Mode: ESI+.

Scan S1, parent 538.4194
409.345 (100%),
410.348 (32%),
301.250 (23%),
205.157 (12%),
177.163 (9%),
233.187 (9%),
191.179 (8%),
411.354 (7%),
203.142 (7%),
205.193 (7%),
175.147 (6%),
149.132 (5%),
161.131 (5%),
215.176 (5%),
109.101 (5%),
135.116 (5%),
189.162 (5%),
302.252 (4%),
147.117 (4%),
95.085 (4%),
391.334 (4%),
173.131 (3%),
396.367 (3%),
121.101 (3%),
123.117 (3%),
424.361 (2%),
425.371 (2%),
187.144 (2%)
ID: Formula candidates: C30H56N3O5+ (97% of fragment height). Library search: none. RT 17.2 min.

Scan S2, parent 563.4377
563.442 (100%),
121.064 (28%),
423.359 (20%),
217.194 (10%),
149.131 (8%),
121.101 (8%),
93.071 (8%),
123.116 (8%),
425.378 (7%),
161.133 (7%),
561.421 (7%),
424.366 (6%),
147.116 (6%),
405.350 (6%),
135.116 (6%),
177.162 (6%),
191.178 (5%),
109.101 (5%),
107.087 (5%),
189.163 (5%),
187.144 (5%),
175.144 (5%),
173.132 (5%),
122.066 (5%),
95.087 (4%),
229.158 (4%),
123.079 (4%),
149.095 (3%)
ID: Low-mass fragments fit 107.087 C8H11+, 95.087 C7H11+, 93.071 C7H9+. No confident formula. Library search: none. RT 17.1 min.

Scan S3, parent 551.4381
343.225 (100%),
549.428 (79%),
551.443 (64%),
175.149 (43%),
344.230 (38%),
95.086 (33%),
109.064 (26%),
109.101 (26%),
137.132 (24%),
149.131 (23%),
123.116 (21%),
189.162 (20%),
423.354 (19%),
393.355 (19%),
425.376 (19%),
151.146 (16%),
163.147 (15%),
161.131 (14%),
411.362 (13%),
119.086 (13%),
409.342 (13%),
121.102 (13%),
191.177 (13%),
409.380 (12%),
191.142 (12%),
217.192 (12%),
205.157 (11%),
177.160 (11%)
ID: Formula candidates: C32H59N2O5+ (96% of fragment height). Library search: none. RT 16.9 min.

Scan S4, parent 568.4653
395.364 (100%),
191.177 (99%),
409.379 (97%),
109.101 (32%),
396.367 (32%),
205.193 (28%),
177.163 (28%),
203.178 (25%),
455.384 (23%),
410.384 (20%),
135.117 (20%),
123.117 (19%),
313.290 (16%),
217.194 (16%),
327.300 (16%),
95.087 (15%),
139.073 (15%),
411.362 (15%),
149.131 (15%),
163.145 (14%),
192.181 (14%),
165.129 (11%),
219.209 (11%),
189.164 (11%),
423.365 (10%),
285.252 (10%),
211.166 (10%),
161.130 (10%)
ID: Low-mass fragments fit 165.129 C11H17O+, 95.087 C7H11+. No confident formula. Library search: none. RT 17.6 min.

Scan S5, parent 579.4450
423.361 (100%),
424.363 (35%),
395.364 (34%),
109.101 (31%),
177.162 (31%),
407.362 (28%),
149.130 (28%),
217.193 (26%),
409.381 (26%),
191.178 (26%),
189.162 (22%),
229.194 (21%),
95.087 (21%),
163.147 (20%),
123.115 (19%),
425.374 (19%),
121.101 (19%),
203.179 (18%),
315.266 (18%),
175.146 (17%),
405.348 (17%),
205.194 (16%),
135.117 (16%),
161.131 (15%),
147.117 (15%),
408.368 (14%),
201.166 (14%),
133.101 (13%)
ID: Low-mass fragments fit 95.087 C7H11+. No confident formula. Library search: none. RT 17.3 min.

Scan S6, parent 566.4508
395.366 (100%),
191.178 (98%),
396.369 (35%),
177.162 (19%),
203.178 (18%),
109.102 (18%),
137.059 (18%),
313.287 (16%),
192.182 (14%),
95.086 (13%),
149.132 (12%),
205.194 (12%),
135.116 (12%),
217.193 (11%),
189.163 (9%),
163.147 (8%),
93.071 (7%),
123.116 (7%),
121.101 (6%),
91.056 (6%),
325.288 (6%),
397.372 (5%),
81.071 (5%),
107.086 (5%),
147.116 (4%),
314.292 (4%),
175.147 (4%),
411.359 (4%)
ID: Low-mass fragments fit 109.102 C8H13+, 95.086 C7H11+, 93.071 C7H9+. Formula candidates: C32H60N3O5+ (96% of fragment height). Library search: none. RT 17.2 min.

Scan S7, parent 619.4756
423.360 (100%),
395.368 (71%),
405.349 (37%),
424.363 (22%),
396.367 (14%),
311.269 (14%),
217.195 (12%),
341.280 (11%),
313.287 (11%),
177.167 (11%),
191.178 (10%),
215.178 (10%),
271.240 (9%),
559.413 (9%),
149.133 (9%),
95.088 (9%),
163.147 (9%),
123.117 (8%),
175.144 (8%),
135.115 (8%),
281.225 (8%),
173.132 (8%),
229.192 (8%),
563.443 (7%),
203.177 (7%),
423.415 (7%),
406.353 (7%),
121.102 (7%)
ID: No confident formula. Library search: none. RT 17.6 min.

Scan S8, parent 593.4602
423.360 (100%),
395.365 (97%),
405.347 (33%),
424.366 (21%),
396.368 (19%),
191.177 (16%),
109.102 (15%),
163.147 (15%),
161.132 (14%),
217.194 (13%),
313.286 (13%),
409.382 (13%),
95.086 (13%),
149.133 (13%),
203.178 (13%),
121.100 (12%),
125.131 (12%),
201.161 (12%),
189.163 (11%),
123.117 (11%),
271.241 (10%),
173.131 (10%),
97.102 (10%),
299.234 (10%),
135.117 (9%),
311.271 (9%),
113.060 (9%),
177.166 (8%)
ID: Low-mass fragments fit 125.131 C9H17+, 109.102 C8H13+, 97.102 C7H13+, 95.086 C7H11+. Formula candidates: C39H61O4+ (95% of fragment height). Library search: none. RT 17.2 min.

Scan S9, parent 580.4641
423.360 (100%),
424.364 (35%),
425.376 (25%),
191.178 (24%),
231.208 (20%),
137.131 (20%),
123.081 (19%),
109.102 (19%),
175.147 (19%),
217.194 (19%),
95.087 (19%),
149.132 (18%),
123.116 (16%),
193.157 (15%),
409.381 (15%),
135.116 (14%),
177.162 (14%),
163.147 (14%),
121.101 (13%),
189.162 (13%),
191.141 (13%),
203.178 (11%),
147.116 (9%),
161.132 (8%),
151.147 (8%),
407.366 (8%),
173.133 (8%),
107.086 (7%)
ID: Low-mass fragments fit 109.102 C8H13+, 95.087 C7H11+. No confident formula. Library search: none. RT 17.4 min.

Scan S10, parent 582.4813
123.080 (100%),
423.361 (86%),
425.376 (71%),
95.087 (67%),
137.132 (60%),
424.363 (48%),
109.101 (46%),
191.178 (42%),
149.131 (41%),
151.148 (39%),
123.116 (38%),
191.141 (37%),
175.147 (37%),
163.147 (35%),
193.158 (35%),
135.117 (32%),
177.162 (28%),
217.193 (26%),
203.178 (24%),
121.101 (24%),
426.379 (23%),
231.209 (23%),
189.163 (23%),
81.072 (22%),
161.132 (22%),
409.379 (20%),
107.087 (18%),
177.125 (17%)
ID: Low-mass fragments fit 107.087 C8H11+, 95.087 C7H11+. No confident formula. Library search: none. RT 17.4 min.

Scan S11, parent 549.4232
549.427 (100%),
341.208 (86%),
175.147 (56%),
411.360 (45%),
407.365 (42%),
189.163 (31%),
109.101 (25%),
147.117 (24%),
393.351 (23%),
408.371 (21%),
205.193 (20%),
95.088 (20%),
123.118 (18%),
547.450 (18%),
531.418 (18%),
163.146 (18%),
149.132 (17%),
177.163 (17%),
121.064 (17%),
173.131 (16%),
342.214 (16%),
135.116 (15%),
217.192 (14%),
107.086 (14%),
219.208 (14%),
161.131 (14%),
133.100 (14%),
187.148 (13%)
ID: Formula candidates: C32H57N2O5+ (91% of fragment height). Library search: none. RT 17.3 min.

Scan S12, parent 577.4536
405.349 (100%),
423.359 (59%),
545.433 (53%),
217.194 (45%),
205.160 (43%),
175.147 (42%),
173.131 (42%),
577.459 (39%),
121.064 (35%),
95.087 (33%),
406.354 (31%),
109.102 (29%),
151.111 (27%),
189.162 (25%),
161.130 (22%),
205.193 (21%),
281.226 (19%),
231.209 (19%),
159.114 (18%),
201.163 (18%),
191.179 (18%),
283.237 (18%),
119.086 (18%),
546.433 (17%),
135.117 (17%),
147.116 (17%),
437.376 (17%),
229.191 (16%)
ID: Low-mass fragments fit 109.102 C8H13+, 95.087 C7H11+. No confident formula. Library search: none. RT 17.0 min.

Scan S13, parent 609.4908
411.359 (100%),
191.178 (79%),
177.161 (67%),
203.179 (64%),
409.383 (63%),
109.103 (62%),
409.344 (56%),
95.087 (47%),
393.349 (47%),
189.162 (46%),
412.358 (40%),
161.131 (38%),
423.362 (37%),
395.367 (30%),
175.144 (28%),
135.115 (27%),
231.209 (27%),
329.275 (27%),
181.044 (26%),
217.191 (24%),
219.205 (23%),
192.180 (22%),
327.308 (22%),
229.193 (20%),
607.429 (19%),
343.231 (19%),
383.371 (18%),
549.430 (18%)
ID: Low-mass fragments fit 109.103 C8H13+, 95.087 C7H11+. No confident formula. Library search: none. RT 17.0 min.

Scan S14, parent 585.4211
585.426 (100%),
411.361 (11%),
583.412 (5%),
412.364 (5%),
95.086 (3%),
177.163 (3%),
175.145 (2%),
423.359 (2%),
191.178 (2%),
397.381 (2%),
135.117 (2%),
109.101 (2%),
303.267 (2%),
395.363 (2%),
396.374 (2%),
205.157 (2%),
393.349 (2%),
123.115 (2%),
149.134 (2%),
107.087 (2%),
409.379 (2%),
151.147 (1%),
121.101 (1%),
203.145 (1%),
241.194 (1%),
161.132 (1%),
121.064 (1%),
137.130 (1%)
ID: Low-mass fragments fit 109.101 C8H13+, 107.087 C8H11+, 95.086 C7H11+. No confident formula. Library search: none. RT 16.9 min.

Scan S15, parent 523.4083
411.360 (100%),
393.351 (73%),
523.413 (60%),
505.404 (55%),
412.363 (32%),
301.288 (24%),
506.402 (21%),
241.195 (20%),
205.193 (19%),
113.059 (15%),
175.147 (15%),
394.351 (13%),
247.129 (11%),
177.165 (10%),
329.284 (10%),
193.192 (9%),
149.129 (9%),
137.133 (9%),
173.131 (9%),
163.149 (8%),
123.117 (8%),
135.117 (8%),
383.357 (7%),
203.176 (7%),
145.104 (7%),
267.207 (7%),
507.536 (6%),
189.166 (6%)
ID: Low-mass fragments fit 137.133 C10H17+. Formula candidates: C30H55N2O5+ (100% of fragment height). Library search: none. RT 17.0 min.

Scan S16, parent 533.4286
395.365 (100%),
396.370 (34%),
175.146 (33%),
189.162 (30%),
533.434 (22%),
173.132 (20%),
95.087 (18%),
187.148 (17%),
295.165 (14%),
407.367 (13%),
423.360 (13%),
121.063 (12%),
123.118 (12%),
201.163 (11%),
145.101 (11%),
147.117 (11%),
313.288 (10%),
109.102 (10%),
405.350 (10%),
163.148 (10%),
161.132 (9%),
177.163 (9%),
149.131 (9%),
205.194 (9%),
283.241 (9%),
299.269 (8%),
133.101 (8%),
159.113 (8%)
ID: Low-mass fragments fit 109.102 C8H13+, 95.087 C7H11+. Formula candidates: C32H57N2O4+ (100% of fragment height). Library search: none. RT 17.3 min.

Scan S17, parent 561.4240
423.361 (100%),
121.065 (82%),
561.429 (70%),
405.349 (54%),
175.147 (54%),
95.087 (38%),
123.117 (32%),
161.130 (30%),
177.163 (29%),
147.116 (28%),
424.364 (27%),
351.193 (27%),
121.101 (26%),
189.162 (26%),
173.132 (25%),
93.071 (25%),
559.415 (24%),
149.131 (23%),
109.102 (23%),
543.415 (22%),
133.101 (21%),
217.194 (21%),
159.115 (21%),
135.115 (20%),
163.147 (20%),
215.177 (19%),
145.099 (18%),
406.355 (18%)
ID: Precursor loses H2O to 543.415. Formula candidates: C33H57N2O5+ (100% of fragment height). Top candidate: [M+H]+ of C33H56N2O5. Assuming C33H57N2O5+: peaks explained: 543.415 C33H55N2O4+, 351.193 C18H27N2O5+, 217.194 C16H25+, 189.162 C14H21+, 177.163 C13H21+, 173.132 C13H17+, 159.115 C12H15+, 147.116 C11H15+, 145.099 C11H13+, 133.101 C10H13+, 121.065 C8H9O+, 109.102 C8H13+, 95.087 C7H11+, 93.071 C7H9+. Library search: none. RT 17.0 min.

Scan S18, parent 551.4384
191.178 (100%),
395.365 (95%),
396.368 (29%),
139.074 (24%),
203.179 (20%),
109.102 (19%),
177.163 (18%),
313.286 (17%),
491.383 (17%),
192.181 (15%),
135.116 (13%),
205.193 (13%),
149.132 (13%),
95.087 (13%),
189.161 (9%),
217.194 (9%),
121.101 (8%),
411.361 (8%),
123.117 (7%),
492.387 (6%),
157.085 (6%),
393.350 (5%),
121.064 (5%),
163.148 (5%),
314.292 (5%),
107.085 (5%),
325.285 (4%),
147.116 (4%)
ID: Low-mass fragments fit 109.102 C8H13+, 95.087 C7H11+. Formula candidates: C32H59N2O5+ (95% of fragment height). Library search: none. RT 17.5 min.

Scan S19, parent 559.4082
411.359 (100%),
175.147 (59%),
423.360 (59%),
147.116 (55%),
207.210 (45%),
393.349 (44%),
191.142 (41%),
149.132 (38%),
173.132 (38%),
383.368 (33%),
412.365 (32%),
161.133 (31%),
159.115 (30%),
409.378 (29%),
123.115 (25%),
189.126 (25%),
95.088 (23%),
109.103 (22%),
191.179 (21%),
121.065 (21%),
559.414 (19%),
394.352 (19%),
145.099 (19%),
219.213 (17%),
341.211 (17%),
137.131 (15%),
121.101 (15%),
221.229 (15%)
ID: Low-mass fragments fit 109.103 C8H13+. Formula candidates: C33H55N2O5+ (96% of fragment height). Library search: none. RT 16.9 min.

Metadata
Source given for the study: eudicotyledons
MS platform: Maxis II q-TOF
Preparation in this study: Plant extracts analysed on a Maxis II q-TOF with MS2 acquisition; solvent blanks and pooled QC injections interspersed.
Data set: Various plant parts
Keywords: Euphorbia, LC-MS
Accession: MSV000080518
